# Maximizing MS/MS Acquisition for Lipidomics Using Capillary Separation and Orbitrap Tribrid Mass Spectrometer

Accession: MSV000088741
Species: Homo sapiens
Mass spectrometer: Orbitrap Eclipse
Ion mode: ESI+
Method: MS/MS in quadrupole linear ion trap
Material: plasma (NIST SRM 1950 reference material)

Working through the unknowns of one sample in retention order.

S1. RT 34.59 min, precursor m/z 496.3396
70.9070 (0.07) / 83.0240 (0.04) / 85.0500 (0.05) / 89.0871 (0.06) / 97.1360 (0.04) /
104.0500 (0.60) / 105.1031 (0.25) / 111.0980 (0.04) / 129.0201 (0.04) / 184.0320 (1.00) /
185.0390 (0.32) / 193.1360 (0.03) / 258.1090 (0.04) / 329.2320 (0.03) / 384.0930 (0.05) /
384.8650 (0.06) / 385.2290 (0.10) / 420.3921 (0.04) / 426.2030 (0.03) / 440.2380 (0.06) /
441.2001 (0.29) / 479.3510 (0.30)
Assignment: Tentative composition C24H51NO7P+. This scan alone may not settle the call.

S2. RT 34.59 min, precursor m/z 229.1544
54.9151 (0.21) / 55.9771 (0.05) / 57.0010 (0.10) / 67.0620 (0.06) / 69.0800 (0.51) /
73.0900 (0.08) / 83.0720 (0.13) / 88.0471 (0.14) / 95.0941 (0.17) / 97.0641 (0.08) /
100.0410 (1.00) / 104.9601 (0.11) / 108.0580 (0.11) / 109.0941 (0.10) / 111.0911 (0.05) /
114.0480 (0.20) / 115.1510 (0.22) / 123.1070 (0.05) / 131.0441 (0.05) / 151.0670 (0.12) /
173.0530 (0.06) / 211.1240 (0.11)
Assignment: Tentative composition C11H21N2O3+. This scan alone may not settle the call. Much of the strong signal is not assigned to this ion.

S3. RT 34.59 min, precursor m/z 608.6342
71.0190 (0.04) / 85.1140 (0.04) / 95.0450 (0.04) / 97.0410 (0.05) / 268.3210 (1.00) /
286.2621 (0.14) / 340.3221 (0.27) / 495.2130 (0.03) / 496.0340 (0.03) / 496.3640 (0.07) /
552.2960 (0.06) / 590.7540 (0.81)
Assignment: Tentative composition C40H82NO2+. Much of the strong signal is not assigned to this ion.

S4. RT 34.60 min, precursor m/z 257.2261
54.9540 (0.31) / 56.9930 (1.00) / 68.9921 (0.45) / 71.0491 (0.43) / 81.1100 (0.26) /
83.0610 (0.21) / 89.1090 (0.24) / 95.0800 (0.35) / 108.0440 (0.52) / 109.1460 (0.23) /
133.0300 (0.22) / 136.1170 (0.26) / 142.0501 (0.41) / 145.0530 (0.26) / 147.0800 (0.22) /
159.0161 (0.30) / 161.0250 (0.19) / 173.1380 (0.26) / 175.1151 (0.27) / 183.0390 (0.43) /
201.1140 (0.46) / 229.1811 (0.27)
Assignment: No formula scored well. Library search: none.

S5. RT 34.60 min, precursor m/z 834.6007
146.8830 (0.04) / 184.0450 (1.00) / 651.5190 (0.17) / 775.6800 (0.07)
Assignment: Tentative composition C48H85NO8P+.

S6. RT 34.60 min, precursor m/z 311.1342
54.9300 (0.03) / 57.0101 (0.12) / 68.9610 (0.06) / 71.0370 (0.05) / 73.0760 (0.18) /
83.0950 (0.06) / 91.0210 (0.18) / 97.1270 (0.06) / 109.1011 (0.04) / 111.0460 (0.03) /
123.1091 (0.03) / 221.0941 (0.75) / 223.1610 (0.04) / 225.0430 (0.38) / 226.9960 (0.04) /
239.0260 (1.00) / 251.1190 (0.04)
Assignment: Reads as siloxane background ion. This scan alone may not settle the call.

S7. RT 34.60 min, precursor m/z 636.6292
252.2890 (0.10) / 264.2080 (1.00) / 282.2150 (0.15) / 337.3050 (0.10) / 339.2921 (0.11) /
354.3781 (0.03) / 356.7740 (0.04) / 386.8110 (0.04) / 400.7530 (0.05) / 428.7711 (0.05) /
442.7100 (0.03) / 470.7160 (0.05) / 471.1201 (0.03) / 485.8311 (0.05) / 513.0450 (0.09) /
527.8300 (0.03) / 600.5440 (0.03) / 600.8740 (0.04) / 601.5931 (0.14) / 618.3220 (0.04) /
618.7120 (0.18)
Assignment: Tentative composition C41H82NO3+.

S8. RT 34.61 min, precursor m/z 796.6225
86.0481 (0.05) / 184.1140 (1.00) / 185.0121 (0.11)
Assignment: Tentative composition C46H87NO7P+. Much of the strong signal is not assigned to this ion.

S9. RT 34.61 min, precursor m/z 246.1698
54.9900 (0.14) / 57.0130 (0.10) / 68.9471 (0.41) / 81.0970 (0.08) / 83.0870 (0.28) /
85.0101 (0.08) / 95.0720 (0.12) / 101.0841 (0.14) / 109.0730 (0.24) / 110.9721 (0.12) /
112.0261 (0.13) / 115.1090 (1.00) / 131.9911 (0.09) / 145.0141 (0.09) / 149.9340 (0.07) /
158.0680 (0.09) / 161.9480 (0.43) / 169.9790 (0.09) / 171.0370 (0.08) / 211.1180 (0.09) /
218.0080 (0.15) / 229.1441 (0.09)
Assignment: Tentative composition C12H24NO4+. Much of the strong signal is not assigned to this ion.

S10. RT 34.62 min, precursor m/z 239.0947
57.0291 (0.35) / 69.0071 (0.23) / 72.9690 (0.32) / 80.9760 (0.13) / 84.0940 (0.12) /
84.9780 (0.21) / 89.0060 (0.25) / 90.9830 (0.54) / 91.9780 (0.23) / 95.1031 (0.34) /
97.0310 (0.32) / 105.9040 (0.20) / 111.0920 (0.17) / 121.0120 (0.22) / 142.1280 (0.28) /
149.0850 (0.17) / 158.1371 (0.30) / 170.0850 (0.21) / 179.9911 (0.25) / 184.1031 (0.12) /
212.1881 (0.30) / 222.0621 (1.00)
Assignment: No formula scored well. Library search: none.

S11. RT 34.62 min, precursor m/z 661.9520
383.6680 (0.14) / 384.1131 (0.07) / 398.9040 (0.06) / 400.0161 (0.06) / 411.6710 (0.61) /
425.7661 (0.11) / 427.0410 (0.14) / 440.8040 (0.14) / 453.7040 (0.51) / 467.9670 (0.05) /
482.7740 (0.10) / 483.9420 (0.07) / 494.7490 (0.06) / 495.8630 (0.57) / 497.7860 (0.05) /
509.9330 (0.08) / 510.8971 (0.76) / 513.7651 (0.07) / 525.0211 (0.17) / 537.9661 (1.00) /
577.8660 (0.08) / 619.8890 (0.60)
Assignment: Reads as inorganic or metal-containing ion.

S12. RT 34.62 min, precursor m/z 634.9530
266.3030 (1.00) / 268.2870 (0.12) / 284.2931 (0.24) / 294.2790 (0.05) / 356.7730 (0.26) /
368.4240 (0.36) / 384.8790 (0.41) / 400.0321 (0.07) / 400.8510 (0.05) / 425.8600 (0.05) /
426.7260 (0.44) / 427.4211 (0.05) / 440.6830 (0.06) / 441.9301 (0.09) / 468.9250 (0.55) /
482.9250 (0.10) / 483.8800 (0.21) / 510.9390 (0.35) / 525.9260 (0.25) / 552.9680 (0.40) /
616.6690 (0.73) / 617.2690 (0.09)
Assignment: Reads as inorganic or metal-containing ion.

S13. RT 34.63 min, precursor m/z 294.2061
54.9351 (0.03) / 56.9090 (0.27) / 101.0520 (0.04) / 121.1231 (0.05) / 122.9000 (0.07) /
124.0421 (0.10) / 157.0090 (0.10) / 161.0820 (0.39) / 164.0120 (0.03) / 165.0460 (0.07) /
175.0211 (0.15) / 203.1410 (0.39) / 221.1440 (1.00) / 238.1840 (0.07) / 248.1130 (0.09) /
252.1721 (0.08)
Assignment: Tentative composition C17H28NO3+. Much of the strong signal is not assigned to this ion.

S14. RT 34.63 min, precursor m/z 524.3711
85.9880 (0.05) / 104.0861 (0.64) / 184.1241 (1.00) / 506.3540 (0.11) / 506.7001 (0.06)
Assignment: Tentative composition C26H55NO7P+. This scan alone may not settle the call.

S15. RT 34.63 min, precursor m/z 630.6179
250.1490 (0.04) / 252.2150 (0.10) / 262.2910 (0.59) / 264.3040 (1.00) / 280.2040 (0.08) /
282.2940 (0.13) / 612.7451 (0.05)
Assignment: Tentative composition C42H80NO2+. This scan alone may not settle the call. Much of the strong signal is not assigned to this ion.

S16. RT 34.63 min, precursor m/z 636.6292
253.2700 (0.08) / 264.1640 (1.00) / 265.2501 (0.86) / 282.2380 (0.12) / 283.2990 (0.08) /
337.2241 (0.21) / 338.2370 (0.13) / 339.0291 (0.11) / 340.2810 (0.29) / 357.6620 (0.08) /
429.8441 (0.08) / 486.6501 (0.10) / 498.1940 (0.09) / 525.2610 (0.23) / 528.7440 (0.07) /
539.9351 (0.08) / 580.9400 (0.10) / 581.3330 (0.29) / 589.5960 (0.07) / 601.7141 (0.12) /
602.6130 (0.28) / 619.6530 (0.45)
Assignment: Tentative composition C41H82NO3+. Much of the strong signal is not assigned to this ion.

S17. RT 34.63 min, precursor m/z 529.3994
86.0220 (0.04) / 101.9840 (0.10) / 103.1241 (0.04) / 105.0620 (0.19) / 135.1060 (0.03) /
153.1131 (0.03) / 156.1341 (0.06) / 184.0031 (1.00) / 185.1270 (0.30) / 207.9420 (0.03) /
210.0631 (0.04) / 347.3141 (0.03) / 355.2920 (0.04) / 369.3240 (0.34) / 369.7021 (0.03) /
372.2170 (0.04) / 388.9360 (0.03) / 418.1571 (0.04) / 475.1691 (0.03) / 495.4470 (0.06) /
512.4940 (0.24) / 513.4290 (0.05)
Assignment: Candidate ion formulas, none certain: C32H53N2O4+ (score 0.10, explains 35%). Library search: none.

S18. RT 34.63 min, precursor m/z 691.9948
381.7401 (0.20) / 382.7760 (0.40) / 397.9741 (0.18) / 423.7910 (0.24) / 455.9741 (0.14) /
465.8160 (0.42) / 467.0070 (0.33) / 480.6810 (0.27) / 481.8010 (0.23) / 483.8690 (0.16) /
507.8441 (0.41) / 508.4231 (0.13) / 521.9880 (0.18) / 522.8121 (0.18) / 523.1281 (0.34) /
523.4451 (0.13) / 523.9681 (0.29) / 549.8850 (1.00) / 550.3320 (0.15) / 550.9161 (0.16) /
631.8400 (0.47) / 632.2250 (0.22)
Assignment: Reads as inorganic or metal-containing ion.

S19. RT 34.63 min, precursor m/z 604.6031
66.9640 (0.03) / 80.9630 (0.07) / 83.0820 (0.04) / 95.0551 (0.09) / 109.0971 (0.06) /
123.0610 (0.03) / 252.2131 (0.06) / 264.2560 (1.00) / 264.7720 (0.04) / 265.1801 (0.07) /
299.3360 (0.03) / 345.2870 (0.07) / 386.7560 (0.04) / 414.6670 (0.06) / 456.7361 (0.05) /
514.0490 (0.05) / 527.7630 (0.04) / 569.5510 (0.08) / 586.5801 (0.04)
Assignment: Tentative composition C40H78NO2+. This scan alone may not settle the call. Much of the strong signal is not assigned to this ion.

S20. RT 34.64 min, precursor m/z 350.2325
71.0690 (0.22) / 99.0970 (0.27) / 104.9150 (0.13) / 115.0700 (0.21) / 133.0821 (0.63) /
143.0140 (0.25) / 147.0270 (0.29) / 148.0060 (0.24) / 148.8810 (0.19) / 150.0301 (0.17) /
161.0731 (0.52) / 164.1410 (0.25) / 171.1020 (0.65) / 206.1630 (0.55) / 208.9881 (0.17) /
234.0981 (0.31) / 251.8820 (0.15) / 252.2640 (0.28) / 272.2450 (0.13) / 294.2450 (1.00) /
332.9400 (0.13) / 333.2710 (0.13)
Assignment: Tentative composition C20H32NO4+. Much of the strong signal is not assigned to this ion.

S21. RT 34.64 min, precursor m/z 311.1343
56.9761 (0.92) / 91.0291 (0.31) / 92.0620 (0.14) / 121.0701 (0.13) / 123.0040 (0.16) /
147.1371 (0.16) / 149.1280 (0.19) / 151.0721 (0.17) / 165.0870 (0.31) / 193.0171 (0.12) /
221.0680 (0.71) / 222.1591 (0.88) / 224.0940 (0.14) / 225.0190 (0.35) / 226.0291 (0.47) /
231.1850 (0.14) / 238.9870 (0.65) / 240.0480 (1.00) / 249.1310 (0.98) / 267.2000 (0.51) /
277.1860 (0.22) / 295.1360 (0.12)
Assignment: Reads as siloxane background ion. This scan alone may not settle the call.

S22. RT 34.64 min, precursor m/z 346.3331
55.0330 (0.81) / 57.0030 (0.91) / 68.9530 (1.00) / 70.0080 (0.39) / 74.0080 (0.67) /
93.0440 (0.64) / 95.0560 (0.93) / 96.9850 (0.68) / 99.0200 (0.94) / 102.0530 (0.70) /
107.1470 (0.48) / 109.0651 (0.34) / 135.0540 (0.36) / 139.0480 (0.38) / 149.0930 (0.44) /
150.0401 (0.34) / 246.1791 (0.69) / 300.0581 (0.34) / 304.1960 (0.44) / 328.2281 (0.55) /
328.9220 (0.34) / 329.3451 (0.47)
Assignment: No formula scored well. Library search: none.
